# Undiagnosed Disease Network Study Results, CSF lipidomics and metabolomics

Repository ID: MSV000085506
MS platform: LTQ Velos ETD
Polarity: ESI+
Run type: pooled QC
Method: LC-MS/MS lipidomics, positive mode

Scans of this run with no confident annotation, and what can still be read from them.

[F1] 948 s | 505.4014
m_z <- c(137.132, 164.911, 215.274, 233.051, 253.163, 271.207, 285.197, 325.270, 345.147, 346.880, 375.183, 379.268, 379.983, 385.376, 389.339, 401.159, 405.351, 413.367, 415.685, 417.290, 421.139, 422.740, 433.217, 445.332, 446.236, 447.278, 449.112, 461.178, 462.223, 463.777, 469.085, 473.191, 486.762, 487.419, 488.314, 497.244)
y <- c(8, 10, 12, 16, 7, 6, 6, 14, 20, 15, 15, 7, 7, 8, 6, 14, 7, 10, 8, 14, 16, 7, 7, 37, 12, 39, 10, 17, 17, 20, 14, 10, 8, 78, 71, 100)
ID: Tentative composition C30H53N2O4+. A better scan would help confirm this.

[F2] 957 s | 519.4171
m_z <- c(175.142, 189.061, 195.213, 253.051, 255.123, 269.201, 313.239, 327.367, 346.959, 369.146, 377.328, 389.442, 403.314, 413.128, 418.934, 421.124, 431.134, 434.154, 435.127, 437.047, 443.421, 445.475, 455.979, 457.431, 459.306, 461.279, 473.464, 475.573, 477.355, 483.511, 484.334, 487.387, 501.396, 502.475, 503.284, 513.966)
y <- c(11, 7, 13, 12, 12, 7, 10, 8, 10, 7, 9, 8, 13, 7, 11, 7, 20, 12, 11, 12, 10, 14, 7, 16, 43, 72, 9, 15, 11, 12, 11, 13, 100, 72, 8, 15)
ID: Tentative composition C31H55N2O4+. A better scan would help confirm this.

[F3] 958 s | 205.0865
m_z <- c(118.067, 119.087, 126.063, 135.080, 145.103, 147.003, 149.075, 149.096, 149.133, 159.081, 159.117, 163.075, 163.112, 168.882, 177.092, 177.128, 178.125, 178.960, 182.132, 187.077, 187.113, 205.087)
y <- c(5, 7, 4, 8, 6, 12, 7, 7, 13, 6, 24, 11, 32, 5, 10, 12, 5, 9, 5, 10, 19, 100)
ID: Tentative composition C12H13O3+. A better scan would help confirm this.

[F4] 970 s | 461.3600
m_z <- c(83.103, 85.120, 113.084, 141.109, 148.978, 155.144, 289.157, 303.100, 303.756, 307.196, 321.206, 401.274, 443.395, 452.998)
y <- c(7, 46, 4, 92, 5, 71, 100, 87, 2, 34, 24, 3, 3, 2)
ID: Tentative composition C29H49O4+. A better scan would help confirm this. Some main peaks are unassigned, so the spectrum may be mixed.

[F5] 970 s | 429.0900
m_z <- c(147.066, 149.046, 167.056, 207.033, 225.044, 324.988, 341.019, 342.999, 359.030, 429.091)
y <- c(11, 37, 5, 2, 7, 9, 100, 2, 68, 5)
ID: Likely siloxane background ion. Estimated probability 0.95.

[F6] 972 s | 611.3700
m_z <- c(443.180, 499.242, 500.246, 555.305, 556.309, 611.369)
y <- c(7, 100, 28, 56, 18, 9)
ion <- c("C28H28O3P+", "C32H36O3P+", NA, "C36H44O3P+", NA, "C40H52O3P+ (precursor)")
ID: Tentative composition C40H52O3P+. Estimated probability 0.66.
Chance of each structure for C40H51O3P [M+H]+: CC(C)(C)c1ccc(OP(Oc2ccc(-c3ccccc3)cc2)Oc2ccc(C(C)(C)C)cc2C(C)(C)C)c(C(C)(C)C)c1 (in silico) (0.10); not listed (0.90)

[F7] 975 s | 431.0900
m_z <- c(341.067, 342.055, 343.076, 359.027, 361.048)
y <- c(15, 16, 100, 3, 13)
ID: Likely inorganic or metal-containing ion. A better scan would help confirm this. Estimated probability 0.76.

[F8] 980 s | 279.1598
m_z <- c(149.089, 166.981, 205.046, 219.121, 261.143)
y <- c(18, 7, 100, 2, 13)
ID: Composition C16H23O4+; not identified further. A better scan would help confirm this. Some main peaks are unassigned, so the spectrum may be mixed.
